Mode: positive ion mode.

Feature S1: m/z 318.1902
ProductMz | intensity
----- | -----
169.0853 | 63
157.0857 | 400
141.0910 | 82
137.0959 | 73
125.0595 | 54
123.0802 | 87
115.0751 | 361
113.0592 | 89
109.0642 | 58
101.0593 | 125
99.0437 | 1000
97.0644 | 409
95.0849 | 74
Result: Ion C15H28NO6+, likely [M+NH4]+ of C15H24O6; structure open. (p = 0.87). Retention 1140 s.
Chance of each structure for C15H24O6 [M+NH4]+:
CC=COC1C(C2COC(C)(C)O2)OC2OC(C)(C)OC21 0.11
none of these 0.89

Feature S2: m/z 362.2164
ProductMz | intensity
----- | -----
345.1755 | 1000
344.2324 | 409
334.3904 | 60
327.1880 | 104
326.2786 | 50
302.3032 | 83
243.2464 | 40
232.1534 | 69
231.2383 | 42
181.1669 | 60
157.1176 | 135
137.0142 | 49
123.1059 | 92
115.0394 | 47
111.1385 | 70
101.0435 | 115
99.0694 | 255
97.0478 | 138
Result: Composition C17H32NO7+; not identified further. A better scan would help confirm this. Retention 1153 s.

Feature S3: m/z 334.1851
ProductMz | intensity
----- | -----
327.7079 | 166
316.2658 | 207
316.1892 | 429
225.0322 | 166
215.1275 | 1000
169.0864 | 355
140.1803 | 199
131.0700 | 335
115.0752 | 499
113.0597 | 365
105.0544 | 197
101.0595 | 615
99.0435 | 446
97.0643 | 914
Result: Ion formula probably C15H28NO7+. This spectrum alone may not be enough to confirm it. (p = 0.82). Retention 1151 s.

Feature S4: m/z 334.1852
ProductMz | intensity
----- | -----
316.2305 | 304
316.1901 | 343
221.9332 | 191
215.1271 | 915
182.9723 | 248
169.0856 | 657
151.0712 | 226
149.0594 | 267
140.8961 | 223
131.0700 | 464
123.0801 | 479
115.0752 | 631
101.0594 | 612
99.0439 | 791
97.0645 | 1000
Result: Ion formula probably C15H28NO7+. A better scan would help confirm this. (p = 0.75). Retention 1143 s.

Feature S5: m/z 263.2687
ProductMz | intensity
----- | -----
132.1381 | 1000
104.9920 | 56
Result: Ion formula probably C14H35N2O2+. (p = 0.74). Retention 1133 s.

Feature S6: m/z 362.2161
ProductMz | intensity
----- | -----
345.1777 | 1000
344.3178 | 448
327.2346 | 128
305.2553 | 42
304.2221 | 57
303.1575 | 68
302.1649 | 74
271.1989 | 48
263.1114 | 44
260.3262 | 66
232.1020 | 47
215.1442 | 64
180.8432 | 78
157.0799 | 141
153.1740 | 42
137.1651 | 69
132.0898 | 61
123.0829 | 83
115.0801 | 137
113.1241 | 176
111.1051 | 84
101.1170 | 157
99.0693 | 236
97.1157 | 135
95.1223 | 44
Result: Composition C17H32NO7+; not identified further. A better scan would help confirm this. Retention 1165 s.

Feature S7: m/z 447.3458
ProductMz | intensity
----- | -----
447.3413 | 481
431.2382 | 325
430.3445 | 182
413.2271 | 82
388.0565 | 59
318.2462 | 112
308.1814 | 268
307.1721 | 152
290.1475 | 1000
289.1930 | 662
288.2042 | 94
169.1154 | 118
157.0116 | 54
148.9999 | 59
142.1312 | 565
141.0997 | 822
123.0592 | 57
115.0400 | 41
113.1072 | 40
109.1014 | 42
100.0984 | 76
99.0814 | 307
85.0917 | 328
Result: Ion formula probably C28H47O4+. A better scan would help confirm this. Some main peaks are unassigned, so the spectrum may be mixed. Retention 1129 s.

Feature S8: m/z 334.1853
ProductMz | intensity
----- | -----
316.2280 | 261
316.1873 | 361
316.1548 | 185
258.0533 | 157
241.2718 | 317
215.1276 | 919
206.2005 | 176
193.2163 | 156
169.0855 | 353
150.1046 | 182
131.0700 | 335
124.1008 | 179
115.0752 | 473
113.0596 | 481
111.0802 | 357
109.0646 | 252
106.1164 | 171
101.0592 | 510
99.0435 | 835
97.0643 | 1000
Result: Ion formula probably C15H28NO7+. A better scan would help confirm this. (p = 0.81). Retention 1135 s.

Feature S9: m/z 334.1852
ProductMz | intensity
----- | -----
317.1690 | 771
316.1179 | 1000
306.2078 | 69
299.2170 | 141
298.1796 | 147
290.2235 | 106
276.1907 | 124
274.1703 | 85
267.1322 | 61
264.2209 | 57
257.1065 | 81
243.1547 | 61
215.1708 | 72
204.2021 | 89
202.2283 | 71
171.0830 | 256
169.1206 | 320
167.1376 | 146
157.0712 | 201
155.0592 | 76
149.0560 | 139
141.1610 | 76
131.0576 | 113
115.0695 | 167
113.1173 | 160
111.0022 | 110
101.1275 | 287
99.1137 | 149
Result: Ion formula probably C15H28NO7+. A better scan would help confirm this. Retention 1144 s.

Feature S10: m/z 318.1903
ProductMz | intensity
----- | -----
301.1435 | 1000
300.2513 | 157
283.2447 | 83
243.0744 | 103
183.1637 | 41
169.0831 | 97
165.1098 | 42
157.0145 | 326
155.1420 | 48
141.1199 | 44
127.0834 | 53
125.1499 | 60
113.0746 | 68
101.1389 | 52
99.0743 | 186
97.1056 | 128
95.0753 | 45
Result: Composition C15H28NO6+; not identified further. A better scan would help confirm this. Some main peaks are unassigned, so the spectrum may be mixed. Retention 1151 s.

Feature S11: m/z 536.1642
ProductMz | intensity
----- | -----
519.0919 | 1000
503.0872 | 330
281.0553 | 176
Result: Likely siloxane background ion. A better scan would help confirm this. (p = 0.93). Retention 1133 s.

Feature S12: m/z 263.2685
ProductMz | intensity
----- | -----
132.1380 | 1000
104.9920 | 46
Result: Ion formula probably C14H35N2O2+. (p = 0.74). Retention 1163 s.

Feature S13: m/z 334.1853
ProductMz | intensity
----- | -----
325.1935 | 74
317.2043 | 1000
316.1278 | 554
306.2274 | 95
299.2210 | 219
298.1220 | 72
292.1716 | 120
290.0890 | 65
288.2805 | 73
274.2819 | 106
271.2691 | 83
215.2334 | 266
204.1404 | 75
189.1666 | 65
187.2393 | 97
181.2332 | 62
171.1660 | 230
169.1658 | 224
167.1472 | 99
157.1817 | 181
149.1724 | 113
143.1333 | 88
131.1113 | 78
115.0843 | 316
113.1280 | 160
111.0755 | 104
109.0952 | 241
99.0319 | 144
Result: Ion formula probably C15H28NO7+. A better scan would help confirm this. Retention 1136 s.

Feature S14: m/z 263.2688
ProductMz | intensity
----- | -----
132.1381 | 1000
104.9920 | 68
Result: Ion formula probably C14H35N2O2+. (p = 0.74). Retention 1154 s.

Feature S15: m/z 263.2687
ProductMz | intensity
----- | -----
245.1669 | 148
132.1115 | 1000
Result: Ion formula probably C14H35N2O2+. A better scan would help confirm this. Some main peaks are unassigned, so the spectrum may be mixed. Retention 1134 s.

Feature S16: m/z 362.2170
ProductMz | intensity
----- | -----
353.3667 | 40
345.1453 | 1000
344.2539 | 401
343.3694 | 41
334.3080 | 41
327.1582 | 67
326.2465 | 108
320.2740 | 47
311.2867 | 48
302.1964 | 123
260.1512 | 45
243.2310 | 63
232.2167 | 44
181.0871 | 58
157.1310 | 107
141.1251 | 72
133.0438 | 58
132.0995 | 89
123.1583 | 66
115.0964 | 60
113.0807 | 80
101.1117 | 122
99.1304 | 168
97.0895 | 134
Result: Losses from the precursor: C2H4O2 to 302.1964. Composition C17H32NO7+; not identified further. A better scan would help confirm this. Retention 1135 s.

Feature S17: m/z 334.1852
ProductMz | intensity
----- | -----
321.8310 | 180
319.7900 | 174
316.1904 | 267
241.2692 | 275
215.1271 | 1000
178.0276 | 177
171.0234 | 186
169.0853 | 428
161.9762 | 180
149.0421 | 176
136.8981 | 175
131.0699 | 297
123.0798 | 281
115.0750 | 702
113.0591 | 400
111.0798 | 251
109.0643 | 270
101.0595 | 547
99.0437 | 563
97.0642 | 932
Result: Ion formula probably C15H28NO7+. This spectrum alone may not be enough to confirm it. (p = 0.82). Retention 1162 s.

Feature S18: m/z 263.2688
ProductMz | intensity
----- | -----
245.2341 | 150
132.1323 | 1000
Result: Ion formula probably C14H35N2O2+. A better scan would help confirm this. Some main peaks are unassigned, so the spectrum may be mixed. Retention 1155 s.

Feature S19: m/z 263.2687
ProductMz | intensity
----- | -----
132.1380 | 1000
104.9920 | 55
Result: Ion formula probably C14H35N2O2+. (p = 0.74). Retention 1144 s.

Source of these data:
Mass spectrometer: LTQ Velos ETD
Method: LC-MS/MS lipidomics positive mode
Run type: blank
Project: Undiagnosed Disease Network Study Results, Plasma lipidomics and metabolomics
